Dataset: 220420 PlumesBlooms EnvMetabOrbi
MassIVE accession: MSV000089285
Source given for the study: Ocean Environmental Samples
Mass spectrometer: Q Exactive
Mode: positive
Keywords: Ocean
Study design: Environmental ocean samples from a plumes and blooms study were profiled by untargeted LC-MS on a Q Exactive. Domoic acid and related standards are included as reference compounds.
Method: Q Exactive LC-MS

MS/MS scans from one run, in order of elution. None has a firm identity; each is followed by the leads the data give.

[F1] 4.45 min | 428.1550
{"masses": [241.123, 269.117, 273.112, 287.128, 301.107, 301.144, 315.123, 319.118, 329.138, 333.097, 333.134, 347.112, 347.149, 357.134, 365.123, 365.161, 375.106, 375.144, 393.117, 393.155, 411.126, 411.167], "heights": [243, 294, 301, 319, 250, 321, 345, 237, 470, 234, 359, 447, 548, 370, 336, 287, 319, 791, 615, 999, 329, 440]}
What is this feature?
Ion C19H26NO10+, likely [M+NH4]+ of C19H22O10; structure open.
Peak assignments: 365.123 C18H21O8+ (loss of CH5NO2) | 347.112 C18H19O7+ (loss of CH7NO3) | 333.134 C18H21O6+ (loss of CH5NO4) | 333.097 C17H17O7+ (loss of C2H9NO3) | 319.118 C17H19O6+ (loss of C2H7NO4) | 315.123 C18H19O5+ (loss of CH7NO5) | 301.144 C18H21O4+ (loss of CH5NO6) | 301.107 C17H17O5+ (loss of C2H9NO5) | 287.128 C17H19O4+ (loss of C2H7NO6) | 273.112 C16H17O4+ (loss of C3H9NO6) | 269.117 C17H17O3+ (loss of C2H9NO7) | 241.123 C16H17O2+ (loss of C3H9NO8)

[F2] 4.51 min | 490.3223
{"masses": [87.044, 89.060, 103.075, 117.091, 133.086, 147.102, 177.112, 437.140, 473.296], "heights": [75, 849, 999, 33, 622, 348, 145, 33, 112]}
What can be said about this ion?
Likely COCCOCCOCCOCCOCCOCCOCCOCCOCCOCCO (C21H44O11, [M+NH4]+). Class: Organooxygen compounds.
Possible structures for C21H44O11 [M+NH4]+ (probability): 0.75 COCCOCCOCCOCCOCCOCCOCCOCCOCCOCCO | 0.25 other
Peak assignments: 473.296 C21H45O11+ (loss of NH3) | 177.112 C8H17O4+ | 147.102 C7H15O3+ | 133.086 C6H13O3+ | 103.075 C5H11O2+ | 89.060 C4H9O2+ | 87.044 C4H7O2+

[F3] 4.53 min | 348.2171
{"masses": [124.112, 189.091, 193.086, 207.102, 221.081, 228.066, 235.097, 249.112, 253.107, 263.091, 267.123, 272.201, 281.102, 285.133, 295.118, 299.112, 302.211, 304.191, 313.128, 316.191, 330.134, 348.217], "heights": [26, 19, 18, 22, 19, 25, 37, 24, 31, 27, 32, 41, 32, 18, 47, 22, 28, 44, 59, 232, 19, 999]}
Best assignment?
Ion C20H30NO4+, likely [M+H]+ of C20H29NO4; structure open.
Peak assignments: 348.217 C20H30NO4+ (precursor) | 316.191 C19H26NO3+ (loss of CH4O) | 304.191 C18H26NO3+ (loss of C2H4O) | 302.211 C19H28NO2+ (loss of CH2O2) | 272.201 C18H26NO+ (loss of C2H4O3) | 249.112 C14H17O4+ (loss of C6H13N) | 235.097 C13H15O4+ (loss of C7H15N) | 221.081 C12H13O4+ (loss of C8H17N) | 207.102 C12H15O3+ (loss of C8H15NO) | 193.086 C11H13O3+ (loss of C9H17NO) | 189.091 C12H13O2+ (loss of C8H17NO2) | 124.112 C8H14N+

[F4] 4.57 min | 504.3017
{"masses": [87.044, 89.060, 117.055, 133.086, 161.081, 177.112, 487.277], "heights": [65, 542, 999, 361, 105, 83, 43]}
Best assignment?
Likely COC(=O)COCCOCCOCCOCCOCCOCCOCCOCCOCCO (C21H42O12, [M+NH4]+). Class: Carboxylic acids and derivatives.
Possible structures for C21H42O12 [M+NH4]+ (probability): 0.76 COC(=O)COCCOCCOCCOCCOCCOCCOCCOCCOCCO | 0.24 other
Peak assignments: 487.277 C21H43O12+ (loss of NH3) | 177.112 C8H17O4+ | 161.081 C7H13O4+ | 133.086 C6H13O3+ | 117.055 C5H9O3+ | 89.060 C4H9O2+ | 87.044 C4H7O2+

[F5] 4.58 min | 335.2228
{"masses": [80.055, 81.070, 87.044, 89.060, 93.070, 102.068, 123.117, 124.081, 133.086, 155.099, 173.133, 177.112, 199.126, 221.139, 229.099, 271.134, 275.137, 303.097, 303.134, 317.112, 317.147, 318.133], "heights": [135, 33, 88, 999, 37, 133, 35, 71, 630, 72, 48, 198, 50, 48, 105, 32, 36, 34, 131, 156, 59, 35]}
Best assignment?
Ion formula probably C20H31O4+.
Peak assignments: 173.133 C13H17+ (loss of C7H14O4) | 87.044 C4H7O2+

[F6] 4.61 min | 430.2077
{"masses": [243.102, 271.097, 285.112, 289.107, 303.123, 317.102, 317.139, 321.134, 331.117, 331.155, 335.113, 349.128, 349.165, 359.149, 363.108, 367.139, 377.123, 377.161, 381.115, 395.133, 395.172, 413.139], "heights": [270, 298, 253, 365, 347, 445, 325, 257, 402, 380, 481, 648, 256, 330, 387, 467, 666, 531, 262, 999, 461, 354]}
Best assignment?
Ion C20H32NO9+, likely [M+NH4]+ of C20H28O9; structure open.
Peak assignments: 377.161 C20H25O7+ (loss of 2 H2O + NH3) | 367.139 C18H23O8+ (loss of C2H9NO) | 359.149 C20H23O6+ (loss of H9NO3) | 349.165 C19H25O6+ (loss of CH7NO3) | 349.128 C18H21O7+ (loss of C2H11NO2) | 335.113 C17H19O7+ (loss of C3H13NO2) | 331.155 C19H23O5+ (loss of CH9NO4) | 331.117 C18H19O6+ (loss of C2H13NO3) | 321.134 C17H21O6+ (loss of C3H11NO3) | 317.139 C18H21O5+ (loss of C2H11NO4) | 317.102 C17H17O6+ (loss of C3H15NO3) | 303.123 C17H19O5+ (loss of C3H13NO4) | 285.112 C17H17O4+ (loss of C3H15NO5)

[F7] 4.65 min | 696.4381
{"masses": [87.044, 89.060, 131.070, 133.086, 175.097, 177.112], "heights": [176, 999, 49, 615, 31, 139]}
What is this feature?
Likely HO-PEG15-OH, OCCOCCOCCOCCOCCOCCOCCOCCOCCOCCOCCOCCOCCOCCOCCO (C30H62O16, [M+NH4]+). Class: Organooxygen compounds.
Possible structures for C30H62O16 [M+NH4]+ (probability): 0.89 HO-PEG15-OH, OCCOCCOCCOCCOCCOCCOCCOCCOCCOCCOCCOCCOCCOCCOCCO | 0.11 other
Peak assignments: 177.112 C8H17O4+ | 133.086 C6H13O3+ | 131.070 C6H11O3+ | 89.060 C4H9O2+ | 87.044 C4H7O2+

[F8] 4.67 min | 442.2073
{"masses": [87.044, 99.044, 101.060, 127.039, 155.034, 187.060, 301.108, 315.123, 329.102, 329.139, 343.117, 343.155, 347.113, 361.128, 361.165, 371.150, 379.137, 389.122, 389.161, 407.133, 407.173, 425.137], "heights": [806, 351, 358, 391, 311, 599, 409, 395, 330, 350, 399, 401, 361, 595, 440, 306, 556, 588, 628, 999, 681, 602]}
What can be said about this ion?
Ion C21H32NO9+, likely [M+NH4]+ of C21H28O9; structure open.
Peak assignments: 389.161 C21H25O7+ (loss of 2 H2O + NH3) | 371.150 C21H23O6+ (loss of H9NO3) | 361.165 C20H25O6+ (loss of CH7NO3) | 361.128 C19H21O7+ (loss of C2H11NO2) | 347.113 C18H19O7+ (loss of C3H13NO2) | 343.155 C20H23O5+ (loss of CH9NO4) | 343.117 C19H19O6+ (loss of C2H13NO3) | 329.139 C19H21O5+ (loss of C2H11NO4) | 329.102 C18H17O6+ (loss of C3H15NO3) | 315.123 C18H19O5+ (loss of C3H13NO4) | 187.060 C8H11O5+ | 155.034 C7H7O4+ | 127.039 C6H7O3+ | 101.060 C5H9O2+ | 99.044 C5H7O2+ | 87.044 C4H7O2+

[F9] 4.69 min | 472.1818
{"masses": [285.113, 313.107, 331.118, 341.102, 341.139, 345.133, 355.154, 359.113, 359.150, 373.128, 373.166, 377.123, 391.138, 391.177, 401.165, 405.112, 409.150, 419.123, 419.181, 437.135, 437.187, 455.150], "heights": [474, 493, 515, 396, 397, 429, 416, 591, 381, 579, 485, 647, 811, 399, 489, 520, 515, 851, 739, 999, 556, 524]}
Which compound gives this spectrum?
Ion C21H30NO11+, likely [M+NH4]+ of C21H26O11; structure open.
Peak assignments: 409.150 C20H25O9+ (loss of CH5NO2) | 391.138 C20H23O8+ (loss of CH7NO3) | 377.123 C19H21O8+ (loss of C2H9NO3) | 373.128 C20H21O7+ (loss of CH9NO4) | 359.113 C19H19O7+ (loss of C2H11NO4) | 345.133 C19H21O6+ (loss of C2H9NO5) | 341.139 C20H21O5+ (loss of CH9NO6) | 341.102 C19H17O6+ (loss of C2H13NO5) | 331.118 C18H19O6+ (loss of C3H11NO5) | 313.107 C18H17O5+ (loss of C3H13NO6)

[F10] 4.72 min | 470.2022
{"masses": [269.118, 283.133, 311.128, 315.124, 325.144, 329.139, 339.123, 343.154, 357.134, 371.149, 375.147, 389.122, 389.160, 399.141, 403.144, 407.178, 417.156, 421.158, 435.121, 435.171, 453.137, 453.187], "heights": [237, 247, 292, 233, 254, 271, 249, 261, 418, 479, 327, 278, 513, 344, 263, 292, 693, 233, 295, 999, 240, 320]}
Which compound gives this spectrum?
Ion formula C22H32NO10+; adduct and structure open.

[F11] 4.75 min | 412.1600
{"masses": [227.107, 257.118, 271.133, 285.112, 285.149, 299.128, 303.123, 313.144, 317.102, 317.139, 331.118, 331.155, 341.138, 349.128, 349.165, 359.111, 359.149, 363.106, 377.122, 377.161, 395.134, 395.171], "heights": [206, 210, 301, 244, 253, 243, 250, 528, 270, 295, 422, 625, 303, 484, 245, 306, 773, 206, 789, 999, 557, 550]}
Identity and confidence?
Ion C19H26NO9+, likely [M+NH4]+ of C19H22O9; structure open.
Peak assignments: 395.134 C19H23O9+ (loss of NH3) | 377.122 C19H21O8+ (loss of H2O + NH3) | 349.128 C18H21O7+ (loss of CH5NO2) | 331.118 C18H19O6+ (loss of CH7NO3) | 317.139 C18H21O5+ (loss of CH5NO4) | 317.102 C17H17O6+ (loss of C2H9NO3) | 303.123 C17H19O5+ (loss of C2H7NO4) | 299.128 C18H19O4+ (loss of CH7NO5) | 285.149 C18H21O3+ (loss of CH5NO6) | 285.112 C17H17O4+ (loss of C2H9NO5) | 271.133 C17H19O3+ (loss of C2H7NO6) | 257.118 C16H17O3+ (loss of C3H9NO6) | 227.107 C15H15O2+ (loss of C4H11NO7)

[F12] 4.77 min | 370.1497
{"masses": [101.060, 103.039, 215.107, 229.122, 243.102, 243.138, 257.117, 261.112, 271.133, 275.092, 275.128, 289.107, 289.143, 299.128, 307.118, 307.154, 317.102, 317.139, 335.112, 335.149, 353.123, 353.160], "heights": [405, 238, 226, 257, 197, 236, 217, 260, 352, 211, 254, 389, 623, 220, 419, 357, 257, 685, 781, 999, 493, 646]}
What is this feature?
Ion C17H24NO8+, likely [M+NH4]+ of C17H20O8; structure open.
Peak assignments: 353.123 C17H21O8+ (loss of NH3) | 335.112 C17H19O7+ (loss of H2O + NH3) | 317.102 C17H17O6+ (loss of 2 H2O + NH3) | 307.118 C16H19O6+ (loss of CH5NO2) | 289.107 C16H17O5+ (loss of CH7NO3) | 275.128 C16H19O4+ (loss of CH5NO4) | 275.092 C15H15O5+ (loss of C2H9NO3) | 261.112 C15H17O4+ (loss of C2H7NO4) | 257.117 C16H17O3+ (loss of CH7NO5) | 243.138 C16H19O2+ (loss of CH5NO6) | 243.102 C15H15O3+ (loss of C2H9NO5) | 229.122 C15H17O2+ (loss of C2H7NO6) | 215.107 C14H15O2+ (loss of C3H9NO6) | 103.039 C4H7O3+ | 101.060 C5H9O2+

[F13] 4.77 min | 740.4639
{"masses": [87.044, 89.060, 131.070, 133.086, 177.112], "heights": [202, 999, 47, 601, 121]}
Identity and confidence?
Likely HO-PEG16-OH, OCCOCCOCCOCCOCCOCCOCCOCCOCCOCCOCCOCCOCCOCCOCCOCCO (C32H66O17, [M+NH4]+). Class: Organooxygen compounds.
Possible structures for C32H66O17 [M+NH4]+ (probability): 0.84 HO-PEG16-OH, OCCOCCOCCOCCOCCOCCOCCOCCOCCOCCOCCOCCOCCOCCOCCOCCO | 0.16 other
Peak assignments: 177.112 C8H17O4+ | 133.086 C6H13O3+ | 131.070 C6H11O3+ | 89.060 C4H9O2+ | 87.044 C4H7O2+

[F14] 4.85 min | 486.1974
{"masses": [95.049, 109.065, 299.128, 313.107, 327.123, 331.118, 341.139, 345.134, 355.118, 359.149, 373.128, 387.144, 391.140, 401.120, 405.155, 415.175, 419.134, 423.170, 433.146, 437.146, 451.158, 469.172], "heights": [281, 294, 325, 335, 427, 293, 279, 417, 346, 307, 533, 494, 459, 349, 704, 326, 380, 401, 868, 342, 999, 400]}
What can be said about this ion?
Ion formula C22H32NO11+; adduct and structure open.
Peak assignments: 419.134 C21H23O9+ (loss of CH9NO2) | 405.155 C21H25O8+ (loss of CH7NO3) | 391.140 C20H23O8+ (loss of C2H9NO3) | 387.144 C21H23O7+ (loss of CH9NO4) | 373.128 C20H21O7+ (loss of C2H11NO4) | 359.149 C20H23O6+ (loss of C2H9NO5) | 355.118 C20H19O6+ (loss of C2H13NO5) | 345.134 C19H21O6+ (loss of C3H11NO5) | 341.139 C20H21O5+ (loss of C2H11NO6) | 327.123 C19H19O5+ (loss of C3H13NO6) | 109.065 C7H9O+ | 95.049 C6H7O+

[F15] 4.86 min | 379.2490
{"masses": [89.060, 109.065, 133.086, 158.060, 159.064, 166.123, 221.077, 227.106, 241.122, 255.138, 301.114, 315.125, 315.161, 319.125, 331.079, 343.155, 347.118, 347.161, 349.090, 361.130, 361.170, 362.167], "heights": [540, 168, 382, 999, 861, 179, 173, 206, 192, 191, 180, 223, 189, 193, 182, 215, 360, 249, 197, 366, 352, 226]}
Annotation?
Ion formula probably C22H35O5+. A better scan would help confirm this.

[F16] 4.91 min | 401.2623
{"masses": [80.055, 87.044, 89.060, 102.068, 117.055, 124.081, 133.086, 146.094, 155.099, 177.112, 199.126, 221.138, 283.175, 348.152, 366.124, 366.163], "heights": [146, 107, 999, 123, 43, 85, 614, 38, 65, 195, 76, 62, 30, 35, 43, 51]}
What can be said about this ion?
Fragments with one fitting formula: 133.086 C6H13O3+, 89.060 C4H9O2+, 87.044 C4H7O2+. Commonly read as 133.086 (polyethylene glycol unit), 89.060 (polyethylene glycol unit), though other structures fit.

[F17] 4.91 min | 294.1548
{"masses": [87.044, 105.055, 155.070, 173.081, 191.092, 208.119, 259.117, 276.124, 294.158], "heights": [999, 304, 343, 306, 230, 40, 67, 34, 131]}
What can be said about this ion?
[M+NH4]+ of C12H20O7; best candidate, uncertain: 3R-[3R-(3R-Hydroxybutyryloxy)-butyryloxy)buteric acid, CC(O)CC(=O)OC(C)CC(=O)OC(C)CC(=O)O. Class: Carboxylic acids and derivatives.
Possible structures for C12H20O7 [M+NH4]+ (probability): 0.70 3R-[3R-(3R-Hydroxybutyryloxy)-butyryloxy)buteric acid, CC(O)CC(=O)OC(C)CC(=O)OC(C)CC(=O)O | 0.30 other
Peak assignments: 294.158 C12H24NO7+ (precursor) | 259.117 C12H19O6+ (loss of H2O + NH3) | 191.092 C8H15O5+ (loss of C4H9NO2) | 173.081 C8H13O4+ (loss of C4H11NO3) | 155.070 C8H11O3+ (loss of C4H13NO4) | 105.055 C4H9O3+ (loss of C8H15NO4) | 87.044 C4H7O2+

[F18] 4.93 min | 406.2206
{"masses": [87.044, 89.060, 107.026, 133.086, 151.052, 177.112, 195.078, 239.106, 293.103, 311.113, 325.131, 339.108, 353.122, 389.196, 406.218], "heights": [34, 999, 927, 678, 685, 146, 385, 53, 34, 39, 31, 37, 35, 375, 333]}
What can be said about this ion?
[M+NH4]+ of C16H33ClO8; best candidate, uncertain: OCCOCCOCCOCCOCCOCCOCCOCCCl. Class: Organooxygen compounds.
Possible structures for C16H33ClO8 [M+NH4]+ (probability): 0.67 OCCOCCOCCOCCOCCOCCOCCOCCCl | 0.33 other
Peak assignments: 406.218 C16H37ClNO8+ (precursor) | 195.078 C8H16ClO3+ | 177.112 C8H17O4+ | 151.052 C6H12ClO2+ | 133.086 C6H13O3+ | 107.026 C4H8ClO+ | 89.060 C4H9O2+

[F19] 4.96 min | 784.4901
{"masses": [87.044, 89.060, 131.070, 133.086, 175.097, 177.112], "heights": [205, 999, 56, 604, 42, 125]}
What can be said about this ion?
Likely HO-PEG17-OH, OCCOCCOCCOCCOCCOCCOCCOCCOCCOCCOCCOCCOCCOCCOCCOCCOCCO (C34H70O18, [M+NH4]+). Class: Organooxygen compounds.
Possible structures for C34H70O18 [M+NH4]+ (probability): 0.87 HO-PEG17-OH, OCCOCCOCCOCCOCCOCCOCCOCCOCCOCCOCCOCCOCCOCCOCCOCCOCCO | 0.13 other
Peak assignments: 177.112 C8H17O4+ | 175.097 C8H15O4+ | 133.086 C6H13O3+ | 131.070 C6H11O3+ | 89.060 C4H9O2+ | 87.044 C4H7O2+

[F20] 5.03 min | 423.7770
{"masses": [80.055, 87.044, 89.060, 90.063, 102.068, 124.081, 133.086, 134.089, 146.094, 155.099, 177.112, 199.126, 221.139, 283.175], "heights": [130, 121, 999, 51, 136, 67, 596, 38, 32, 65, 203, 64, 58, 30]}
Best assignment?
Fragments with one fitting formula: 133.086 C6H13O3+, 89.060 C4H9O2+, 87.044 C4H7O2+. Commonly read as 133.086 (polyethylene glycol unit), 89.060 (polyethylene glycol unit), though other structures fit.

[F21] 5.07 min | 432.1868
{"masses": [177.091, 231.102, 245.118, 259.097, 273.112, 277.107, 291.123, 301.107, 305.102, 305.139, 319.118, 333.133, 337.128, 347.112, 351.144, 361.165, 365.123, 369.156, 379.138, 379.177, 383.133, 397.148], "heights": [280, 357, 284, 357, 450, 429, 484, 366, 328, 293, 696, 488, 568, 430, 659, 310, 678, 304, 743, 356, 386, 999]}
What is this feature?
Ion C19H30NO10+, likely [M+NH4]+ of C19H26O10; structure open.
Peak assignments: 383.133 C18H23O9+ (loss of CH7NO) | 379.138 C19H23O8+ (loss of 2 H2O + NH3) | 365.123 C18H21O8+ (loss of CH9NO2) | 351.144 C18H23O7+ (loss of CH7NO3) | 347.112 C18H19O7+ (loss of CH11NO3) | 337.128 C17H21O7+ (loss of C2H9NO3) | 333.133 C18H21O6+ (loss of CH9NO4) | 319.118 C17H19O6+ (loss of C2H11NO4) | 305.139 C17H21O5+ (loss of C2H9NO5) | 305.102 C16H17O6+ (loss of C3H13NO4) | 301.107 C17H17O5+ (loss of C2H13NO5) | 291.123 C16H19O5+ (loss of C3H11NO5) | 273.112 C16H17O4+ (loss of C3H13NO6) | 231.102 C14H15O3+ | 177.091 C11H13O2+

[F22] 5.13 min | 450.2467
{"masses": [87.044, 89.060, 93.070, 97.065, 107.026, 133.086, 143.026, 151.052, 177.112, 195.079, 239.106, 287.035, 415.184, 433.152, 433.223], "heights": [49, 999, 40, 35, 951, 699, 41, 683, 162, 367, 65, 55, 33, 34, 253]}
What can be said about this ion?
Likely OCCOCCOCCOCCOCCOCCOCCOCCOCCCl (C18H37ClO9, [M+NH4]+). Class: Organooxygen compounds.
Possible structures for C18H37ClO9 [M+NH4]+ (probability): 0.76 OCCOCCOCCOCCOCCOCCOCCOCCOCCCl | 0.24 other
Peak assignments: 195.079 C8H16ClO3+ | 177.112 C8H17O4+ | 151.052 C6H12ClO2+ | 143.026 C7H8ClO+ | 133.086 C6H13O3+ | 107.026 C4H8ClO+ | 93.070 C7H9+ | 89.060 C4H9O2+ | 87.044 C4H7O2+
